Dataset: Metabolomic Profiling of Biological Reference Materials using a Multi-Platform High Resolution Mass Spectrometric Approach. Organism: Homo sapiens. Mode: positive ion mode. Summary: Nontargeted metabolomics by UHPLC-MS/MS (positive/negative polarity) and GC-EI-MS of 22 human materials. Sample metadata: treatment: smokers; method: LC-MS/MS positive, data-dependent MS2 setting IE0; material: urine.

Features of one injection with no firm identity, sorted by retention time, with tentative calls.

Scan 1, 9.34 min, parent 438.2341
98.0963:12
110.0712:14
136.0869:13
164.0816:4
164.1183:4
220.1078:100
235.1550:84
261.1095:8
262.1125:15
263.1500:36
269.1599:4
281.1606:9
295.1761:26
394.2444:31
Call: Losses from the precursor: CO2 to 394.2444, C8H13NO5 to 235.1550. Low-mass fragments fit 136.0869 C7H10N3+, 110.0712 C5H8N3+, 98.0963 C6H12N+. Tentative formulas, best first: C20H32N5O6+ (score 0.36, explains 90%).

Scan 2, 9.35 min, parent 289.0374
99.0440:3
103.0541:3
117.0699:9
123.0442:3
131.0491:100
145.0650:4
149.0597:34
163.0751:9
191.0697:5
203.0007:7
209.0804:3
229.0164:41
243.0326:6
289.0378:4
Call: C11H13O7S+; most likely C11H12O7S as [M+H]+. No structure assigned.
Annotated peaks: 117.0699 C9H9+; 131.0491 C9H7O+; 149.0597 C9H9O2+; 163.0751 C10H11O2+; 191.0697 C11H11O3+ loss of H2O4S; 203.0007 C7H7O5S+ loss of C4H6O2; 229.0164 C9H9O5S+ loss of C2H4O2; 243.0326 C10H11O5S+ loss of CH2O2; 289.0378 precursor
Chance of each structure: 5% O=C1CCC(Cc2ccc(O)c(OS(=O)(=O)O)c2)O1 as [M+H]+; 3% O=C1CCC(Cc2ccc(OS(=O)(=O)O)c(O)c2)O1 as [M+H]+; 3% 4-hydroxy-5-(4-hydroxy-3-sulfooxyphenyl)pentanoic acid, O=C(O)CCC(O)Cc1ccc(O)c(OS(=O)(=O)O)c1 as [M+H-H2O]+; 89% other

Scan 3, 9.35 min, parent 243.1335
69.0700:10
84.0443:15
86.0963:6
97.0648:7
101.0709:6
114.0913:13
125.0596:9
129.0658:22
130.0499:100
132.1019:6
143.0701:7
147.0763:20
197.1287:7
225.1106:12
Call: C11H19N2O4+; most likely C11H18N2O4 as [M+H]+. No structure assigned. Class: Carboxylic acids and derivatives.
Annotated peaks: 69.0700 C5H9+; 84.0443 C4H6NO+; 86.0963 C5H12N+; 97.0648 C6H9O+; 101.0709 C4H9N2O+; 114.0913 C6H12NO+; 125.0596 C7H9O2+; 129.0658 C5H9N2O2+; 130.0499 C5H8NO3+; 132.1019 C6H14NO2+; 143.0701 C7H11O3+; 147.0763 C5H11N2O3+ loss of C6H8O; 197.1287 C10H17N2O2+ loss of CH2O2

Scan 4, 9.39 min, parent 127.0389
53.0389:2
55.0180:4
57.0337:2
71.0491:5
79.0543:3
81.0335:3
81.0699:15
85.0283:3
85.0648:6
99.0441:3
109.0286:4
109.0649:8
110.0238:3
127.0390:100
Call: The ion is C6H7O3+.

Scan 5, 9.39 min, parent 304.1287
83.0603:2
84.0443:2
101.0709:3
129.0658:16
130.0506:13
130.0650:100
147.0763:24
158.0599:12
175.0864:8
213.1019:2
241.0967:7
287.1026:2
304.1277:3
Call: Likely indol-3-ylacetylglutamine, NC(=O)CCC(NC(=O)Cc1c[nH]c2ccccc12)C(=O)O (C15H17N3O4, [M+H]+). Class: Carboxylic acids and derivatives.
Annotated peaks: 129.0658 C5H9N2O2+; 130.0506 C5H8NO3+ (piece *C(CCC(N)=O)C(=O)O); 130.0650 C9H8N+ indolylmethyl (quinolinium); 147.0763 C5H11N2O3+ (piece *NC(CCC(N)=O)C(=O)O); 158.0599 C10H8NO+ (piece *C(=O)Cc1c[nH]c2ccccc12); 175.0864 C10H11N2O+ (piece *NC(=O)Cc1c[nH]c2ccccc12); 241.0967 C14H13N2O2+ loss of CH5NO2; 304.1277 precursor
Chance of each structure for C15H17N3O4 [M+H]+: 72% indol-3-ylacetylglutamine, NC(=O)CCC(NC(=O)Cc1c[nH]c2ccccc12)C(=O)O; 28% other

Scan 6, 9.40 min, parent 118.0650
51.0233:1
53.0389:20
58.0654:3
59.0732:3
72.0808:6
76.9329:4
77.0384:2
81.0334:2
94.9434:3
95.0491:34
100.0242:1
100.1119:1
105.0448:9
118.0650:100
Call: The ion is C8H8N+.

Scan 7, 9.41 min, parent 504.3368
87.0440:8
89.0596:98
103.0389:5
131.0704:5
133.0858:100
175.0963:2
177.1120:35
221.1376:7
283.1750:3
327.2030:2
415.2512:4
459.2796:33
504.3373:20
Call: Tentatively CCOCCOCCOCCOCCOCCOCCOCCOCCOCCOCCO (C22H46O11, [M+NH4]+). Class: Organooxygen compounds.
Annotated peaks: 87.0440 C4H7O2+; 89.0596 C4H9O2+; 103.0389 C4H7O3+; 131.0704 C6H11O3+; 133.0858 C6H13O3+; 177.1120 C8H17O4+; 221.1376 C10H21O5+; 459.2796 C20H43O11+ loss of C2H7N; 504.3373 precursor
Chance of each structure for C22H46O11 [M+NH4]+: 64% CCOCCOCCOCCOCCOCCOCCOCCOCCOCCOCCO; 3% OCCOCCOCCOCCOCCCCOCCOCCOCCOCCOCCO; 33% other

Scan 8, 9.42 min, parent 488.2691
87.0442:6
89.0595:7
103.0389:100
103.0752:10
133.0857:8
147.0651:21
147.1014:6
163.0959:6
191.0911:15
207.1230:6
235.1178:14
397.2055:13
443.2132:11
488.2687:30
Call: C20H42NO12+; most likely C20H38O12 as [M+NH4]+. No structure assigned. Class: Carboxylic acids and derivatives.
Annotated peaks: 87.0442 C4H7O2+; 89.0595 C4H9O2+; 103.0389 C4H7O3+; 103.0752 C5H11O2+; 133.0857 C6H13O3+; 147.0651 C6H11O4+; 147.1014 C7H15O3+; 163.0959 C7H15O4+; 191.0911 C8H15O5+; 207.1230 C9H19O5+; 235.1178 C10H19O6+; 397.2055 C17H33O10+ loss of C3H9NO2; 443.2132 C18H35O12+ loss of C2H7N; 488.2687 precursor
Chance of each structure for C20H38O12 [M+NH4]+: 15% CCOC(=O)COCCOCCOCCOCCOCCOCCOCCOCC(=O)O (in silico); 13% COC(=O)CCOCCOCCOCCOCCOCCOCCOCCOCC(=O)O; 4% COC(=O)COCCOCCOCCOCCOCCOCCOCCOCC(=O)OC; 3% CC(=O)OCCOCCOCCOCCOCCOCCOCCOCCOCC(=O)O; 65% other

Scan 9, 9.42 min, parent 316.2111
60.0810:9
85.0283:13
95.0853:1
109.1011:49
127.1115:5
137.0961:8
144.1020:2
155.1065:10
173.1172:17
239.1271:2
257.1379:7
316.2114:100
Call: A weak lead: CAR 9:1;O, C16H29NO5, [M+H]+.
Annotated peaks: 60.0810 C3H10N+; 85.0283 C4H5O2+; 109.1011 C8H13+; 127.1115 C8H15O+; 137.0961 C9H13O+; 144.1020 C7H14NO2+; 155.1065 C9H15O2+; 173.1172 C9H17O3+; 257.1379 C13H21O5+ loss of C3H9N; 316.2114 precursor

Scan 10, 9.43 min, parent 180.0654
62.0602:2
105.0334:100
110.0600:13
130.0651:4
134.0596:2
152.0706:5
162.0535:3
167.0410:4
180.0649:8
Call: [M+H]+ of C9H9NO3; probably Hippuric acid, O=C(O)CNC(=O)c1ccccc1 or a near isomer. Class: Benzene and substituted derivatives.
Annotated peaks: 105.0334 C7H5O+ loss of C2H5NO2; 110.0600 C6H8NO+ loss of C3H2O2; 152.0706 C8H10NO2+ loss of CO; 180.0649 precursor
Chance of each structure for C9H9NO3 [M+H]+: 43% Hippuric acid, O=C(O)CNC(=O)c1ccccc1; 57% other

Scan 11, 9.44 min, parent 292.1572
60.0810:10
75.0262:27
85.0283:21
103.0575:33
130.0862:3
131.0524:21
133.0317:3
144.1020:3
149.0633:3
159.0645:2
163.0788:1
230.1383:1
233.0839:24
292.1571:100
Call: Tentative composition C13H26NO4S+.
Annotated peaks: 60.0810 C3H10N+; 75.0262 C3H7S+; 85.0283 C4H5O2+; 103.0575 C5H11S+; 130.0862 C6H12NO2+; 131.0524 C6H11OS+; 133.0317 C5H9O2S+; 144.1020 C7H14NO2+; 149.0633 C6H13O2S+; 159.0645 C7H11O4+; 163.0788 C7H15O2S+; 230.1383 C11H20NO4+ loss of C2H6S; 233.0839 C10H17O4S+ loss of C3H9N; 292.1571 precursor

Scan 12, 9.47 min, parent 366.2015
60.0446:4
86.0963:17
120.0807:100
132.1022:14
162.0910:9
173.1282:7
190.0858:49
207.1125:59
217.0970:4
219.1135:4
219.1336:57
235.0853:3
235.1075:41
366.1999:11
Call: C18H28N3O5+; most likely C18H27N3O5 as [M+H]+. No structure assigned. Class: Polypeptides.
Annotated peaks: 60.0446 C2H6NO+; 86.0963 C5H12N+; 120.0807 C8H10N+; 132.1022 C6H14NO2+; 162.0910 C10H12NO+; 173.1282 C8H17N2O2+; 190.0858 C11H12NO2+; 207.1125 C11H15N2O2+; 219.1135 C12H15N2O2+; 219.1336 C9H19N2O4+; 235.1075 C12H15N2O3+; 366.1999 precursor
Chance of each structure for C18H27N3O5 [M+H]+: 30% Phe-Ser-Leu, CC(C)CC(NC(=O)C(CO)NC(=O)C(N)Cc1ccccc1)C(=O)O; 7% Phe-Ser-Ile, CCC(C)C(NC(=O)C(CO)NC(=O)C(N)Cc1ccccc1)C(=O)O; 63% other

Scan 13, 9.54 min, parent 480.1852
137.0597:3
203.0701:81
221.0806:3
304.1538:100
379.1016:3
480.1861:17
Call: Losses from the precursor: C6H8O6 to 304.1538. Tentative formulas, best first: C23H30NO10+ (score 0.82, explains 96%). If right, neutral C23H26O10, [M+NH4]+. If C23H30NO10+: main product ions: 304.1538 C17H22NO4+, 203.0701 C12H11O3+.

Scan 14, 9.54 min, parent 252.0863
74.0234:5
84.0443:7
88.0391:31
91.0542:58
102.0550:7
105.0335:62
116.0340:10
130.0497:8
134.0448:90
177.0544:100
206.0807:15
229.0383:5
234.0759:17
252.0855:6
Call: Tentatively Phenylacetylaspartic acid, O=C(O)CC(NC(=O)Cc1ccccc1)C(=O)O (C12H13NO5, [M+H]+). Class: Carboxylic acids and derivatives.
Annotated peaks: 74.0234 C2H4NO2+; 84.0443 C4H6NO+; 88.0391 C3H6NO2+; 91.0542 C7H7+; 102.0550 C4H8NO2+; 105.0335 C7H5O+; 116.0340 C4H6NO3+; 130.0497 C5H8NO3+; 134.0448 C4H8NO4+; 177.0544 C10H9O3+ loss of C2H5NO2; 206.0807 C11H12NO3+ loss of CH2O2; 234.0759 C12H12NO4+ loss of H2O; 252.0855 precursor
Chance of each structure for C12H13NO5 [M+H]+: 55% Phenylacetylaspartic acid, O=C(O)CC(NC(=O)Cc1ccccc1)C(=O)O; 45% other

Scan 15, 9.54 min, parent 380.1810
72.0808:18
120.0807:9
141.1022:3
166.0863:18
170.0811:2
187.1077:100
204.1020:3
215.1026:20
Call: Tentatively Asp-Val-Phe, CC(C)C(NC(=O)C(N)CC(=O)O)C(=O)NC(Cc1ccccc1)C(=O)O or a related isomer (C18H25N3O6, [M+H]+).
Annotated peaks: 72.0808 C4H10N+; 120.0807 C8H10N+; 166.0863 C9H12NO2+; 187.1077 C8H15N2O3+; 215.1026 C9H15N2O4+
Chance of each structure for C18H25N3O6 [M+H]+: 29% Asp-Val-Phe, CC(C)C(NC(=O)C(N)CC(=O)O)C(=O)NC(Cc1ccccc1)C(=O)O; 71% other

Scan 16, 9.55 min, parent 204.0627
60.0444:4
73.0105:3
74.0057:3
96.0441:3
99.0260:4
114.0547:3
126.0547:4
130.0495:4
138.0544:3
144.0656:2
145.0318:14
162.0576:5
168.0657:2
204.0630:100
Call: Tentative composition C9H11NNaO3+. This ion alone may not settle the call.

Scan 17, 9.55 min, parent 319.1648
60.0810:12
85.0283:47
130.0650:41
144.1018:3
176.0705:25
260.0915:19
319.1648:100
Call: Likely C[N+](C)(C)CC(CC(=O)[O-])OC(=O)Cc1c[nH]c2ccccc12 (C17H22N2O4, [M+H]+).
Annotated peaks: 60.0810 C3H10N+ protonated trimethylamine; 85.0283 C4H5O2+ acylcarnitine marker; 130.0650 C9H8N+ indolylmethyl (quinolinium); 144.1018 C7H14NO2+ (piece *C(CC(=O)[O-])C[N+](C)(C)C); 176.0705 C10H10NO2+ (piece *OC(=O)Cc1c[nH]c2ccccc12); 260.0915 C14H14NO4+ loss of C3H9N; 319.1648 precursor
Chance of each structure for C17H22N2O4 [M+H]+: 72% C[N+](C)(C)CC(CC(=O)[O-])OC(=O)Cc1c[nH]c2ccccc12; 28% other

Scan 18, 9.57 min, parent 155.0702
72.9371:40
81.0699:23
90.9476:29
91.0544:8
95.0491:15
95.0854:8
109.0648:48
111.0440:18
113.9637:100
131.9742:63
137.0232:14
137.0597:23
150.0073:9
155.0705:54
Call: C8H11O3+; most likely C8H10O3 as [M+H]+. No structure assigned. Some main peaks are unassigned, so the spectrum may be mixed.

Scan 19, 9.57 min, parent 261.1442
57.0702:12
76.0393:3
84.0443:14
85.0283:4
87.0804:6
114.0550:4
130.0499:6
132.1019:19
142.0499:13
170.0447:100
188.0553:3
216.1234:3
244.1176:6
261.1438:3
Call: The ion is C11H21N2O5+. Some main peaks are unassigned, so the spectrum may be mixed.

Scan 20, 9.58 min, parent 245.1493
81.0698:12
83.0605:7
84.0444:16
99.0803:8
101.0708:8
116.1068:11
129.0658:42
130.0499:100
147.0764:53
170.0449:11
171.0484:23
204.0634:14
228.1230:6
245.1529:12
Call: [M+H]+ of C11H20N2O4; probably hexanoylglutamine, CCCCCC(=O)NC(CCC(N)=O)C(=O)O or a near isomer. Class: Carboxylic acids and derivatives.
Annotated peaks: 81.0698 C6H9+; 83.0605 C4H7N2+; 84.0444 C4H6NO+; 99.0803 C6H11O+; 101.0708 C4H9N2O+; 116.1068 C6H14NO+; 129.0658 C5H9N2O2+; 130.0499 C5H8NO3+; 147.0764 C5H11N2O3+ loss of C6H10O; 228.1230 C11H18NO4+ loss of NH3
Chance of each structure for C11H20N2O4 [M+H]+: 34% hexanoylglutamine, CCCCCC(=O)NC(CCC(N)=O)C(=O)O; 7% isocaproylglutamine, CC(C)CCC(=O)NC(CCC(N)=O)C(=O)O; 59% other

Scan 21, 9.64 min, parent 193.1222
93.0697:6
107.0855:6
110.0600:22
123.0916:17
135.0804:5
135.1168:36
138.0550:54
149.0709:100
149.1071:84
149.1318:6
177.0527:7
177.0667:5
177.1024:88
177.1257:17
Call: Tentative composition C12H17O2+. Some main peaks are unassigned, so the spectrum may be mixed.

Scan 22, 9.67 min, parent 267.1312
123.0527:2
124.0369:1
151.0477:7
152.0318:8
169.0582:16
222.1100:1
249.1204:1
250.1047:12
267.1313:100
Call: [M+Na]+ of C11H20N2O4; probably hexanoylglutamine, CCCCCC(=O)NC(CCC(N)=O)C(=O)O or a near isomer. Class: Carboxylic acids and derivatives.
Annotated peaks: 123.0527 C4H8N2NaO+; 151.0477 C5H8N2NaO2+; 152.0318 C5H7NNaO3+; 169.0582 C5H10N2NaO3+ loss of C6H10O; 222.1100 C10H17NNaO3+ loss of CH3NO; 249.1204 C11H18N2NaO3+ loss of H2O; 250.1047 C11H17NNaO4+ loss of NH3; 267.1313 precursor
Chance of each structure for C11H20N2O4 [M+Na]+: 36% hexanoylglutamine, CCCCCC(=O)NC(CCC(N)=O)C(=O)O; 7% isocaproylglutamine, CC(C)CCC(=O)NC(CCC(N)=O)C(=O)O; 57% other

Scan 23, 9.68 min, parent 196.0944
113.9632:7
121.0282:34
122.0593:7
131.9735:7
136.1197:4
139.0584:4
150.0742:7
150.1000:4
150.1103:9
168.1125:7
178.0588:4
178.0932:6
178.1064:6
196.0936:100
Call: Tentative composition C8H15NNaO3+. This ion alone may not settle the call.

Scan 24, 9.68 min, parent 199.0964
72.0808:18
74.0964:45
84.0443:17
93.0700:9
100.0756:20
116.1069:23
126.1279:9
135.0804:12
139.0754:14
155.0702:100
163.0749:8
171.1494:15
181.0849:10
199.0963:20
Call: Tentative composition C10H15O4+. A better scan would help confirm this.

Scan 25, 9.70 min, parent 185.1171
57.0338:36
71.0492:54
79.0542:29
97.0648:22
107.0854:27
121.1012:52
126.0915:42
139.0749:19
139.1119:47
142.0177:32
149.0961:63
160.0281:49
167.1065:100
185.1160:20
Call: C10H17O3+; most likely C10H16O3 as [M+H]+. No structure assigned.
Annotated peaks: 57.0338 C3H5O+; 71.0492 C4H7O+; 79.0542 C6H7+; 97.0648 C6H9O+ loss of C4H8O2; 107.0854 C8H11+ loss of C2H6O3; 121.1012 C9H13+ loss of CH2O2 + H2O; 139.0749 C8H11O2+ loss of C2H6O; 139.1119 C9H15O+ loss of CH2O2; 149.0961 C10H13O+ loss of 2 H2O; 167.1065 C10H15O2+ loss of H2O; 185.1160 precursor

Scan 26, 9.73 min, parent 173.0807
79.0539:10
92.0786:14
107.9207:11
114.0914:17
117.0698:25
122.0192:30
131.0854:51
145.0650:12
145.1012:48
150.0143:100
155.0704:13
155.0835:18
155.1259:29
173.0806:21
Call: Tentative composition C8H13O4+.

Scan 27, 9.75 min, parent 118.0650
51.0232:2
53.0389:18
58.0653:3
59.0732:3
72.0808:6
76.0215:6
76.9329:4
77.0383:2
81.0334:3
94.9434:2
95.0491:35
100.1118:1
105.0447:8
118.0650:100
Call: The ion is C8H8N+.

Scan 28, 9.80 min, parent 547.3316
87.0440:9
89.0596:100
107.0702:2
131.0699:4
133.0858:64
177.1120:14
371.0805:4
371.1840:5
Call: Likely dodecaethylene glycol, OCCOCCOCCOCCOCCOCCOCCOCCOCCOCCOCCOCCO (C24H50O13, [M+H]+). Class: Organooxygen compounds.
Annotated peaks: 87.0440 C4H7O2+; 89.0596 C4H9O2+ (piece *CCOCCO); 133.0858 C6H13O3+ (piece *CCOCCOCCO); 177.1120 C8H17O4+ (piece *CCOCCOCCOCCO)
Chance of each structure for C24H50O13 [M+H]+: 84% dodecaethylene glycol, OCCOCCOCCOCCOCCOCCOCCOCCOCCOCCOCCOCCO; 16% other

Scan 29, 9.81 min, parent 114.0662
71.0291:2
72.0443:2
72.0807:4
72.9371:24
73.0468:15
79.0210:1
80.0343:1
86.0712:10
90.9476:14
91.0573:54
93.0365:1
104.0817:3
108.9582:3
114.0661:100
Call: Tentative composition C4H8N3O+. The call may need more than this one scan.
